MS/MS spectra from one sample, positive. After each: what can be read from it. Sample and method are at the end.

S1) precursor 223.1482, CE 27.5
strong (>30%): 98.976 181.101 [C14H13+] 223.148 [C17H19+ (precursor)]
medium (5-30%): 93.070 [C7H9+] 99.979 116.986 134.997 143.086 [C11H11+] 155.086 [C12H11+] 165.070 [C13H9+] 166.077 [C13H10+•] 167.086 [C13H11+] 179.085 [C14H11+] 180.093 [C14H12+•] 193.101 [C15H13+] 194.109 [C15H14+•] 195.117 [C15H15+] 208.125 [C16H16+•]
Call: Ion formula C17H19+; adduct and structure open.

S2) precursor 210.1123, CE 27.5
strong (>30%): 91.055 [C7H7+]
medium (5-30%): 119.049 [C8H7O+] 134.097 [C9H12N+] 210.112 [C11H16NO3+ (precursor)]
weak (<5%): 103.055 180.089 195.080 195.112
Call: Ion C11H16NO3+, likely [M+H]+ of C11H15NO3; structure open.
Chance of each structure for C11H12O3 [M+NH4]+: 16% Ethyl 3-phenylglycidate, CCOC(=O)C1OC1c1ccccc1; 84% not listed

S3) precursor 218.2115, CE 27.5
strong (>30%): 218.211 [C12H28NO2+ (precursor)]
medium (5-30%): 70.066 [C4H8N+] 88.076 [C4H10NO+] 102.092 [C5H12NO+] 106.087 [C4H12NO2+] 200.201 [C12H26NO+]
weak (<5%): 57.071 [C4H9+] 71.086 [C5H11+] 174.185 [C10H24NO+]
Call: [M+H]+ of C12H27NO2; best candidate, uncertain: 2-[2-hydroxyethyl(octyl)amino]ethanol, CCCCCCCCN(CCO)CCO. Class: Organonitrogen compounds.
Chance of each structure: 60% 2-[2-hydroxyethyl(octyl)amino]ethanol, CCCCCCCCN(CCO)CCO as [M+H]+; 7% Dodecanoic acid, CCCCCCCCCCCC(=O)O as [M+NH4]+; 33% not listed

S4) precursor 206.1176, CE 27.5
strong (>30%): 118.065 [C8H8N+] 119.049 [C8H7O+] 136.076 [C8H10NO+] 142.035
medium (5-30%): 71.050 [C4H7O+] 91.055 [C7H7+] 101.009 119.019 124.025 160.045
weak (<5%): 137.030 165.052 191.085
Call: Ion C12H16NO2+, likely [M+H]+ of C12H15NO2; structure open.

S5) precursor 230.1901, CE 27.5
strong (>30%): 230.190 [C16H24N+ (precursor)]
weak (<5%): 187.135 [C13H17N+•] 214.159 [C15H20N+] 215.166 [C15H21N+•]
Call: Ion C16H24N+, likely [M+H]+ of C16H23N; structure open.

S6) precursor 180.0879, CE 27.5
strong (>30%): 180.088 [C7H10N5O+ (precursor)]
medium (5-30%): 56.966 85.029 135.067 [C6H7N4+] 138.066 [C6H8N3O+] 139.039 139.061 [C5H7N4O+] 149.046 [C6H5N4O+] 151.061 [C6H7N4O+] 152.057 [C5H6N5O+] 152.093 [C6H10N5+] 163.039 163.061 [C7H7N4O+]
weak (<5%): 95.061 [C5H7N2+] 110.072 [C5H8N3+] 124.050 [C5H6N3O+] 125.035 165.065 [C6H7N5O+•]
Call: Tentative composition C7H10N5O+.

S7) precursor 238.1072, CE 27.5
strong (>30%): 74.061 [C3H8NO+] 91.055 [C7H7+]
medium (5-30%): 119.049 [C8H7O+] 155.974
weak (<5%): 103.055 111.985 120.081 132.959 150.092 173.985
Call: Ion C12H16NO4+, likely [M+H]+ of C12H15NO4; structure open.
Chance of each structure for C12H15NO4 [M+H]+: 24% 2-hydroxy-3-phenyl-3-(propanoylamino)propanoic acid, CCC(=O)NC(c1ccccc1)C(O)C(=O)O; 76% not listed

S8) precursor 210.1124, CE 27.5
strong (>30%): 91.055 [C7H7+]
medium (5-30%): 119.049 [C8H7O+] 134.096 [C9H12N+] 210.113 [C11H16NO3+ (precursor)]
weak (<5%): 103.055
Call: Ion C11H16NO3+, likely [M+H]+ of C11H15NO3; structure open.
Chance of each structure for C11H12O3 [M+NH4]+: 16% Ethyl 3-phenylglycidate, CCOC(=O)C1OC1c1ccccc1; 84% not listed

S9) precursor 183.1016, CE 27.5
strong (>30%): 123.044 [C7H7O2+] 137.060 [C8H9O2+]
medium (5-30%): 105.070 [C8H9+] 133.065 [C9H9O+] 137.096 [C9H13O+] 142.035 165.091 [C10H13O2+]
weak (<5%): 67.055 79.055 93.071 95.086 99.044 109.065 119.019 119.086 [C9H11+] 122.036 123.080 183.101 [C10H15O3+ (precursor)]
Call: [M+H]+ of C10H14O3; best candidate, uncertain: Dihydroconiferyl alcohol, COc1cc(CCCO)ccc1O. Class: Phenols.
Chance of each structure for C10H14O3 [M+H]+: 68% Dihydroconiferyl alcohol, COc1cc(CCCO)ccc1O; 6% 5-(3-Hydroxypropyl)-2-methoxyphenol, COc1ccc(CCCO)cc1O; 26% not listed

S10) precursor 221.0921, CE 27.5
strong (>30%): 130.065 [C9H8N+] 157.076 [C10H9N2+] 158.060 [C10H8NO+] 175.087 [C10H11N2O+]
medium (5-30%): 132.044 [C8H6NO+] 203.082 [C11H11N2O2+] 204.065 [C11H10NO3+] 221.092 [C11H13N2O3+ (precursor)]
weak (<5%): 94.065 136.062 176.070 186.055
Call: [M+H]+ of C11H12N2O3; best candidate, uncertain: Oxindolylalanine, NC(CC1C(=O)Nc2ccccc21)C(=O)O. Class: Indoles and derivatives.
Chance of each structure for C11H12N2O3 [M+H]+: 64% Oxindolylalanine, NC(CC1C(=O)Nc2ccccc21)C(=O)O; 4% O=C(O)C1CC2c3ccccc3NOC2N1; 4% 2-(3-amino-2-oxo-3,4-dihydro-1H-quinolin-4-yl)acetic acid, NC1C(=O)Nc2ccccc2C1CC(=O)O; 3% O=C(O)C1CC2(O)c3ccccc3NC2N1; 25% not listed

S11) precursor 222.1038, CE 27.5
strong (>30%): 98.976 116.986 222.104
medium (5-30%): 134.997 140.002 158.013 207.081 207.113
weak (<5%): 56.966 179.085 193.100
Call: Reads as calcium adduct ion (CaC10H18N2O+).

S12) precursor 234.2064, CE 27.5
strong (>30%): 186.185 [C11H24NO+] 234.206 [C12H28NO3+ (precursor)]
medium (5-30%): 56.050 [C3H6N+] 58.066 [C3H8N+] 74.061 [C3H8NO+] 88.076 [C4H10NO+] 118.087 [C5H12NO2+] 122.081 [C4H12NO3+]
weak (<5%): 57.071 [C4H9+] 71.086 [C5H11+] 86.061 216.195
Call: [M+H]+ of C12H27NO3; best candidate, uncertain: N,N-bis(2-hydroxyethyl)octan-1-amine oxide, CCCCCCCC[N+]([O-])(CCO)CCO. Class: Organonitrogen compounds.
Chance of each structure for C12H27NO3 [M+H]+: 53% N,N-bis(2-hydroxyethyl)octan-1-amine oxide, CCCCCCCC[N+]([O-])(CCO)CCO; 3% CCCCC(CC)C[N+]([O-])(CCO)CCO (in silico); 44% not listed

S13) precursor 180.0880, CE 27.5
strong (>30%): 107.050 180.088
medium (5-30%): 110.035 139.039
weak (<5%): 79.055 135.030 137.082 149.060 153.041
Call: Ion C7H10N5O+, likely [M+H]+ of C7H9N5O; structure open.

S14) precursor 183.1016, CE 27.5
strong (>30%): 123.044 [C7H7O2+] 137.060 [C8H9O2+]
medium (5-30%): 105.070 [C8H9+] 133.065 [C9H9O+] 165.091 [C10H13O2+]
weak (<5%): 55.055 79.055 122.036
Call: [M+H]+ of C10H14O3; best candidate, uncertain: Dihydroconiferyl alcohol, COc1cc(CCCO)ccc1O. Class: Phenols.
Chance of each structure for C10H14O3 [M+H]+: 67% Dihydroconiferyl alcohol, COc1cc(CCCO)ccc1O; 6% 5-(3-Hydroxypropyl)-2-methoxyphenol, COc1ccc(CCCO)cc1O; 27% not listed

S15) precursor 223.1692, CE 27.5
strong (>30%): 69.071 [C5H9+] 95.086 [C7H11+] 107.086 [C8H11+] 121.101 [C9H13+] 137.096 [C9H13O+] 149.096 [C10H13O+] 151.112 [C10H15O+] 223.169 [C14H23O2+ (precursor)]
medium (5-30%): 81.071 [C6H9+] 85.065 [C5H9O+] 93.070 [C7H9+] 109.065 [C7H9O+] 109.101 [C8H13+] 111.081 [C7H11O+] 135.117 [C10H15+] 163.148 [C12H19+] 195.117 205.159 [C14H21O+]
Call: Ion C14H23O2+, likely [M+H]+ of C14H22O2; structure open.

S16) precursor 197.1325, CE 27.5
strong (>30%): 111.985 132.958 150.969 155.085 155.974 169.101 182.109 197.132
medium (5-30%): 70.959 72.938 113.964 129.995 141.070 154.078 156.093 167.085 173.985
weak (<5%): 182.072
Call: Tentative composition C15H17+. This spectrum alone may not be enough to confirm it.

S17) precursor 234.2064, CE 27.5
strong (>30%): 186.185 [C11H24NO+] 234.206 [C12H28NO3+ (precursor)]
medium (5-30%): 56.050 [C3H6N+] 57.071 [C4H9+] 58.066 [C3H8N+] 74.061 [C3H8NO+] 88.076 [C4H10NO+] 122.081 [C4H12NO3+]
weak (<5%): 71.086 [C5H11+] 118.087 [C5H12NO2+] 216.195
Call: [M+H]+ of C12H27NO3; best candidate, uncertain: N,N-bis(2-hydroxyethyl)octan-1-amine oxide, CCCCCCCC[N+]([O-])(CCO)CCO. Class: Organonitrogen compounds.
Chance of each structure for C12H27NO3 [M+H]+: 53% N,N-bis(2-hydroxyethyl)octan-1-amine oxide, CCCCCCCC[N+]([O-])(CCO)CCO; 3% CCCCC(CC)C[N+]([O-])(CCO)CCO (in silico); 44% not listed

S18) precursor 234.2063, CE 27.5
strong (>30%): 186.185 [C11H24NO+] 234.206 [C12H28NO3+ (precursor)]
medium (5-30%): 56.050 [C3H6N+] 58.066 [C3H8N+] 74.061 [C3H8NO+] 88.076 [C4H10NO+] 122.082 [C4H12NO3+]
weak (<5%): 57.071 [C4H9+] 71.086 [C5H11+] 118.086 [C5H12NO2+]
Call: [M+H]+ of C12H27NO3; best candidate, uncertain: N,N-bis(2-hydroxyethyl)octan-1-amine oxide, CCCCCCCC[N+]([O-])(CCO)CCO. Class: Organonitrogen compounds.
Chance of each structure for C12H27NO3 [M+H]+: 53% N,N-bis(2-hydroxyethyl)octan-1-amine oxide, CCCCCCCC[N+]([O-])(CCO)CCO; 3% CCCCC(CC)C[N+]([O-])(CCO)CCO (in silico); 44% not listed

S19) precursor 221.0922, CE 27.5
strong (>30%): 130.065 [C9H8N+] 157.076 [C10H9N2+] 158.060 [C10H8NO+] 175.087 [C10H11N2O+]
medium (5-30%): 132.044 [C8H6NO+] 203.082 [C11H11N2O2+] 221.093 [C11H13N2O3+ (precursor)]
weak (<5%): 94.066 95.013 101.060 148.076 175.051 186.055 204.066
Call: [M+H]+ of C11H12N2O3; best candidate, uncertain: Oxindolylalanine, NC(CC1C(=O)Nc2ccccc21)C(=O)O. Class: Indoles and derivatives.
Chance of each structure for C11H12N2O3 [M+H]+: 64% Oxindolylalanine, NC(CC1C(=O)Nc2ccccc21)C(=O)O; 4% O=C(O)C1CC2c3ccccc3NOC2N1; 4% 2-(3-amino-2-oxo-3,4-dihydro-1H-quinolin-4-yl)acetic acid, NC1C(=O)Nc2ccccc2C1CC(=O)O; 3% O=C(O)C1CC2(O)c3ccccc3NC2N1; 25% not listed

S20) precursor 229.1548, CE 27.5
strong (>30%): 229.155 [C11H21N2O3+ (precursor)]
medium (5-30%): 70.066 [C4H8N+ pyrrolinium (proline/pyrrolidine immonium)] 142.086 [C7H12NO2+]
weak (<5%): 58.066 [C3H8N+] 60.082 [C3H10N+ protonated trimethylamine] 114.055 [C5H8NO2+] 124.076 [C7H10NO+] 170.081 [C8H12NO3+]
Call: Likely Tmap, CC(C(=O)N1CCCC1C(=O)[O-])[N+](C)(C)C (C11H21N2O3, [M]+). Class: Carboxylic acids and derivatives.
Chance of each structure for C11H20N2O3 [M]+: 71% Tmap, CC(C(=O)N1CCCC1C(=O)[O-])[N+](C)(C)C; 29% not listed

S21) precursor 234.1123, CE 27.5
strong (>30%): 72.045 [C3H6NO+]
medium (5-30%): 134.096 [C9H12N+] 192.102 [C11H14NO2+]
weak (<5%): 219.117
Call: Ion C13H16NO3+, likely [M+H]+ of C13H15NO3; structure open.

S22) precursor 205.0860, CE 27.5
strong (>30%): 146.060 175.075 [C11H11O2+] 188.071
medium (5-30%): 115.054 [C9H7+] 117.070 [C9H9+] 118.065 144.081 145.065 [C10H9O+] 159.092 160.052 [C10H8O2+•] 173.060 [C11H9O2+] 177.091 [C11H13O2+] 205.086 [C12H13O3+ (precursor)]
weak (<5%): 132.081 144.057 161.060 [C10H9O2+] 170.060 187.076 [C12H11O2+]
Call: Ion C12H13O3+, likely [M+H]+ of C12H12O3; structure open.

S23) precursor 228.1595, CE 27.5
strong (>30%): 83.050 [C5H7O+] 111.044 [C6H7O2+] 118.123 [C6H16NO+]
medium (5-30%): 55.055 [C4H7+] 83.086 [C6H11+] 100.113 [C6H14N+] 228.160 [C12H22NO3+ (precursor)]
weak (<5%): 210.149 [C12H20NO2+]
Call: Ion C12H22NO3+, likely [M+H]+ of C12H21NO3; structure open.

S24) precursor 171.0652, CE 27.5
strong (>30%): 111.044 [C6H7O2+] 139.039 [C7H7O3+]
medium (5-30%): 83.050 [C5H7O+] 84.045 171.065 [C8H11O4+ (precursor)]
weak (<5%): 65.039 93.034 121.040 125.060 130.050 143.070
Call: Ion C8H11O4+, likely [M+H]+ of C8H10O4; structure open.

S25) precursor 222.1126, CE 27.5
strong (>30%): 131.049 [C9H7O+] 163.075 [C10H11O2+] 222.112 [C12H16NO3+ (precursor)]
medium (5-30%): 103.055 [C8H7+] 137.060 [C8H9O2+] 180.102 [C10H14NO2+] 207.089 [C11H13NO3+•]
weak (<5%): 60.045 98.976 116.986 176.070 189.078 190.086 [C11H12NO2+] 204.102 [C12H14NO2+]
Call: [M+H]+ of C12H15NO3; best candidate, uncertain: N-[3-(4-hydroxy-3-methoxyphenyl)prop-2-enyl]acetamide, COc1cc(C=CCNC(C)=O)ccc1O. Class: Phenols.
Chance of each structure for C12H15NO3 [M+H]+: 67% N-[3-(4-hydroxy-3-methoxyphenyl)prop-2-enyl]acetamide, COc1cc(C=CCNC(C)=O)ccc1O; 33% not listed

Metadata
Study organism: Taxus wallichiana var. chinensis
Instrument: Q Exactive
Study: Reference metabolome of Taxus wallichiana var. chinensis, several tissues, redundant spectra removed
